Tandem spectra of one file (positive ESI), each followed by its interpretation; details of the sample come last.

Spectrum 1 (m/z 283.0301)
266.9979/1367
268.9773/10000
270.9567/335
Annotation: Reads as inorganic or metal-containing ion. (p = 0.80). RT = 3 s

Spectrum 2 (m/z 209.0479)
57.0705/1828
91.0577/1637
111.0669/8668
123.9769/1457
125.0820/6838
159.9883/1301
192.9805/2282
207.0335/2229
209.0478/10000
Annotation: Small ions: 111.0669 C4H7N4+. Formula: undetermined. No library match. RT = 4 s

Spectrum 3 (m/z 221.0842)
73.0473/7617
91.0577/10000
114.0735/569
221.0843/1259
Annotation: Reads as metal adduct ion. (p = 0.97). RT = 4 s

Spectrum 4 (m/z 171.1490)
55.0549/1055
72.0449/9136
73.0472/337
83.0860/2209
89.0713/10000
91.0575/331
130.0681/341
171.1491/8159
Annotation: Likely formula C9H18N2O ([M+H]+, ion C9H19N2O+). (p = 0.90). RT = 4 s.
Assigned peaks: 171.1491: C9H19N2O+ precursor | 89.0713: C3H9N2O+ loss of C6H10 | 83.0860: C6H11+ loss of C3H8N2O | 72.0449: C3H6NO+ loss of C6H13N | 55.0549: C4H7+
Possible structures for C9H18N2O [M+H]+ (probability): 3-Cyclohexyl-1,1-dimethylurea, CN(C)C(=O)NC1CCCCC1 0.28 | something else 0.72

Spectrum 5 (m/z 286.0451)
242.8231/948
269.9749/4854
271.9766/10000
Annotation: Reads as inorganic or metal-containing ion. A better scan would help confirm this. (p = 0.78). RT = 4 s

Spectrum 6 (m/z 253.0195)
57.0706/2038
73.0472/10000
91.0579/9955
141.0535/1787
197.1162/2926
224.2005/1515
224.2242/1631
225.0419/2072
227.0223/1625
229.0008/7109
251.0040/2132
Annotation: Probably not a sample metabolite as such: iron adduct ion, FeC7H17O4S+. (p = 0.92). RT = 5 s

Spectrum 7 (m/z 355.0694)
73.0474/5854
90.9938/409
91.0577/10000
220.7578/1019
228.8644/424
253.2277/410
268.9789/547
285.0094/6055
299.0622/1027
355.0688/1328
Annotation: Reads as siloxane background ion. (p = 0.95). RT = 5 s

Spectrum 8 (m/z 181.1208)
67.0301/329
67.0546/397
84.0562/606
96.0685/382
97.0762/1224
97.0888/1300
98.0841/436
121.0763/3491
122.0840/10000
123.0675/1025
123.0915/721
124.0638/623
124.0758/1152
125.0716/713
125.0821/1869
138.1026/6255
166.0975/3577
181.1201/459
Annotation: Small ions: 166.0975 C8H12N3O+, 138.1026 C7H12N3+, 125.0821 C5H9N4+, 124.0758 C7H10NO+, 123.0915 C7H11N2+, 121.0763 C7H9N2+. Formula: undetermined. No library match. RT = 6 s

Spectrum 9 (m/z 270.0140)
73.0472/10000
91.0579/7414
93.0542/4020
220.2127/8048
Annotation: Reads as siloxane background ion. A better scan would help confirm this. (p = 0.93). RT = 6 s

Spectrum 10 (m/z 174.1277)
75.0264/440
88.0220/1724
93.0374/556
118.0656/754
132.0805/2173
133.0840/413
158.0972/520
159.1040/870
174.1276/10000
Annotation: Likely 2,2,4-Trimethyl-1,2-dihydroquinoline, CC1=CC(C)(C)Nc2ccccc21 (C12H15N, [M+H]+). (p = 0.80). RT = 7 s.
Assigned peaks: 174.1276: C12H16N+ precursor | 159.1040: C11H13N+• | 158.0972: C11H12N+ loss of CH4 | 132.0805: C9H10N+ loss of C3H6 | 118.0656: C8H8N+ loss of C4H8
Possible structures for C12H15N [M+H]+ (probability): 2,2,4-Trimethyl-1,2-dihydroquinoline, CC1=CC(C)(C)Nc2ccccc21 0.80 | something else 0.20

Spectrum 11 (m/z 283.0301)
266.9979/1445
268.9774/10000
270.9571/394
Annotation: Reads as inorganic or metal-containing ion. (p = 0.80). RT = 8 s

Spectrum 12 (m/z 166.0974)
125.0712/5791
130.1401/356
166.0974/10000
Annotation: Composition C8H12N3O+; not identified further. A better scan would help confirm this. (p = 0.97). RT = 8 s.
Assigned peaks: 166.0974: C8H12N3O+ precursor | 125.0712: C6H9N2O+ loss of C2H3N

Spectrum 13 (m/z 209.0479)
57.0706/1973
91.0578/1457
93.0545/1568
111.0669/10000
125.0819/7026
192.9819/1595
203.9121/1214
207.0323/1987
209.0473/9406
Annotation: Small ions: 111.0669 C4H7N4+, 93.0545 C3H9O3+. Formula: undetermined. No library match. RT = 9 s

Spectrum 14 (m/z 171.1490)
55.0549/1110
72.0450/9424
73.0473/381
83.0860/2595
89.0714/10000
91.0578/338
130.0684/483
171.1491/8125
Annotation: Likely formula C9H18N2O ([M+H]+, ion C9H19N2O+). (p = 0.90). RT = 10 s.
Assigned peaks: 171.1491: C9H19N2O+ precursor | 89.0714: C3H9N2O+ loss of C6H10 | 83.0860: C6H11+ loss of C3H8N2O | 72.0450: C3H6NO+ loss of C6H13N | 55.0549: C4H7+
Possible structures for C9H18N2O [M+H]+ (probability): 3-Cyclohexyl-1,1-dimethylurea, CN(C)C(=O)NC1CCCCC1 0.28 | something else 0.72

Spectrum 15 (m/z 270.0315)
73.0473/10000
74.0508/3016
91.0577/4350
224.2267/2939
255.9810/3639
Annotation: Reads as siloxane background ion. (p = 0.95). RT = 12 s

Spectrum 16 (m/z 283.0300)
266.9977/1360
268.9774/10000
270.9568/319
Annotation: Reads as inorganic or metal-containing ion. (p = 0.80). RT = 13 s

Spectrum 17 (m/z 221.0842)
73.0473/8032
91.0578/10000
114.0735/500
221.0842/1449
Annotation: Reads as metal adduct ion. (p = 0.97). RT = 15 s

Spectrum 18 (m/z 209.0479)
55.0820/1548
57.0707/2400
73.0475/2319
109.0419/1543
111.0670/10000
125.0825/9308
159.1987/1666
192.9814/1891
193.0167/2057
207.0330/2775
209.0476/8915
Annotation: Reads as inorganic or metal-containing ion. A better scan would help confirm this. (p = 0.78). RT = 15 s

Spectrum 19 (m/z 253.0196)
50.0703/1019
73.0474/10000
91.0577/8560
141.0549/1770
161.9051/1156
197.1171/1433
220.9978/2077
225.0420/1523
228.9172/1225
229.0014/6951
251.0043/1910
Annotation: Probably not a sample metabolite as such: iron adduct ion, FeC7H17O4S+. (p = 0.92). RT = 16 s

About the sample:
Source: Synechococcus elongatus
Instrument: Q Exactive HF
Preparation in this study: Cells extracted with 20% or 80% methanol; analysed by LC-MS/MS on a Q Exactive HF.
Sample metadata: genotype: cutA knockout; strain: PCC 7942; extract: 20% methanol
Study: Non-targeted metabolomics of Escherichia coli and Synechococcus elongatus cell extract WT and deltacutA mutant
Keywords: CutA, PII-like
